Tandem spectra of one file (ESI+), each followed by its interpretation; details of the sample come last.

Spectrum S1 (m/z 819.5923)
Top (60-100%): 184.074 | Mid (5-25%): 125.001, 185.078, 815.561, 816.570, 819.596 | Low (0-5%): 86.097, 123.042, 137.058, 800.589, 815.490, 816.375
Tentatively the lipid PC 36:2;O2 (C44H84NO10P, [M+H]+). What was isolated is the M+1 isotope of that ion. It comes off at 688 s.

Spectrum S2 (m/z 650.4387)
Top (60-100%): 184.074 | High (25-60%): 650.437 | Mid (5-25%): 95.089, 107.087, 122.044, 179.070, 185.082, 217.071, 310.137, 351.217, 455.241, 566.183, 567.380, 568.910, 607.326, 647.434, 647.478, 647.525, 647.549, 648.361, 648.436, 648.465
Likely the lipid PC 25:1;O (C33H64NO9P, [M+H]+). It comes off at 740 s.
Peak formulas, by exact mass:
107.087 = C8H11+
179.070 = C10H11O3+
184.074 = C5H15NO4P+
185.082 = C9H13O4+
217.071 = C9H13O6+
351.217 = C20H31O5+
455.241 = C20H40O9P+
650.437 = C33H65NO9P+ (precursor)

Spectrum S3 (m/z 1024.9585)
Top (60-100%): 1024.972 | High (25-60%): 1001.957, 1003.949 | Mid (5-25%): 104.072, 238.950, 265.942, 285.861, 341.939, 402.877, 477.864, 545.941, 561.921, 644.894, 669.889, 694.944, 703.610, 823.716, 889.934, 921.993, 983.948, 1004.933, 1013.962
Formula: undetermined. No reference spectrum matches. It comes off at 883 s.

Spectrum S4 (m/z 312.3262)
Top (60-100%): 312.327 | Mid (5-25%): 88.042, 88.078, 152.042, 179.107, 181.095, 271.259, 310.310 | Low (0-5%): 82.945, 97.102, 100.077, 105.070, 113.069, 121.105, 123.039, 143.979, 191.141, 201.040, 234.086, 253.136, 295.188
Formula: undetermined. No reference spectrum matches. It comes off at 711 s.

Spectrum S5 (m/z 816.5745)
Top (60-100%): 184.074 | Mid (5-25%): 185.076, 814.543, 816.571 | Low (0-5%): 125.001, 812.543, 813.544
Ion formula probably C44H83NO10P+. Likely class: Glycerophospholipids. It comes off at 673 s.
Peak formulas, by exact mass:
125.001 = C2H6O4P+
184.074 = C5H15NO4P+
816.571 = C44H83NO10P+ (precursor)
Possible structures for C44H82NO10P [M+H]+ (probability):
CCCCCCCCCCCCCCC=COC(COC(=O)CCCCCCC1C(=O)CC(O)C1C=CC(O)CCCCC)COP(=O)([O-])OCC[N+](C)(C)C: 8%
CCCCCCCCCCCCCCC=COCC(COP(=O)([O-])OCC[N+](C)(C)C)OC(=O)CCCCCCC1C(O)CC(=O)C1C=CC(O)CCCCC: 5%
none of these: 87%

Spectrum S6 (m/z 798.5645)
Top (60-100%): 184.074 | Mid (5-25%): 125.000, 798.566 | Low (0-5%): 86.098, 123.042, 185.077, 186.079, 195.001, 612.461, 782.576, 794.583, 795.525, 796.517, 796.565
C44H81NO9P+; most likely C44H80NO9P as [M+H]+. No structure assigned. A better scan would help confirm this. It comes off at 722 s.
Peak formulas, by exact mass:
125.000 = C2H6O4P+
184.074 = C5H15NO4P+
612.461 = C31H67NO8P+
798.566 = C44H81NO9P+ (precursor)

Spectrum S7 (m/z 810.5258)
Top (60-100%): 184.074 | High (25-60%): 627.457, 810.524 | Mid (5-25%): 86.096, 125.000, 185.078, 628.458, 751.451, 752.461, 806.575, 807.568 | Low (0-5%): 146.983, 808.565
Ion formula probably C42H78NNaO10P+. Likely class: Glycerophospholipids. This ion alone may not settle the call. It comes off at 683 s.
Peak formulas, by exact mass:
86.096 = C5H12N+
751.451 = C39H69NaO10P+
810.524 = C42H78NNaO10P+ (precursor)

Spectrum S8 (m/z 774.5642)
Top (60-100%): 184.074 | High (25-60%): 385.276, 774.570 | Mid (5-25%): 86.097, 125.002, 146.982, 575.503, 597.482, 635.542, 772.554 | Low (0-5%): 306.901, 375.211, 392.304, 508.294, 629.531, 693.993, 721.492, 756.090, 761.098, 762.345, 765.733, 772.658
C42H81NO9P+; most likely C42H80NO9P as [M+H]+. No structure assigned. Likely class: Glycerophospholipids. It comes off at 788 s.
Peak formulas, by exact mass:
86.097 = C5H12N+
184.074 = C5H15NO4P+
392.304 = C20H42NO6+
575.503 = C37H67O4+
635.542 = C36H76O6P+
774.570 = C42H81NO9P+ (precursor)

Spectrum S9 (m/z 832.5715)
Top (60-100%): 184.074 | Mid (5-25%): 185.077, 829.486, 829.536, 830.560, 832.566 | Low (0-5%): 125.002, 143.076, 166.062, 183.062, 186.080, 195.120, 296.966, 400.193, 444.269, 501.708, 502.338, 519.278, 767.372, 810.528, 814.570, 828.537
C44H83NO11P+; most likely C44H82NO11P as [M+H]+. No structure assigned. Likely class: Glycerophospholipids. It comes off at 681 s.
Peak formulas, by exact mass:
184.074 = C5H15NO4P+
Possible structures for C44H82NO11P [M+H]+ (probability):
p-isopgf2-pc, CCCCCCCCCCCCCCCC(=O)OCC(COP(=O)([O-])OCC[N+](C)(C)C)OC(=O)CCCC=CCC1C(O)CC(O)C1C=CC(O)CCCCC: 20%
none of these: 80%

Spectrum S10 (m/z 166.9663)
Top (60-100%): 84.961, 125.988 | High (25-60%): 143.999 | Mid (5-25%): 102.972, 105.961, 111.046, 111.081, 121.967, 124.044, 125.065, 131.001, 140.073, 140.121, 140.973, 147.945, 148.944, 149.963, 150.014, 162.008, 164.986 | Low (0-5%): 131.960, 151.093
Likely inorganic or metal-containing ion. It comes off at 893 s.

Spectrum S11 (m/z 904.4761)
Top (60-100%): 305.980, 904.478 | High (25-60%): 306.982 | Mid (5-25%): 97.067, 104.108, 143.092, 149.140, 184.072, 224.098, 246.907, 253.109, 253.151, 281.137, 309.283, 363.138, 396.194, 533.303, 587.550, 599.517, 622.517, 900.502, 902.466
Formula: undetermined. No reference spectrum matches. It comes off at 738 s.

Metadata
Organism: Mus musculus
Acquired on: maXis 4G
Dose: 10x dilution
Material: portal vein blood plasma
Setting: germ-free
Extract: methanol
Study: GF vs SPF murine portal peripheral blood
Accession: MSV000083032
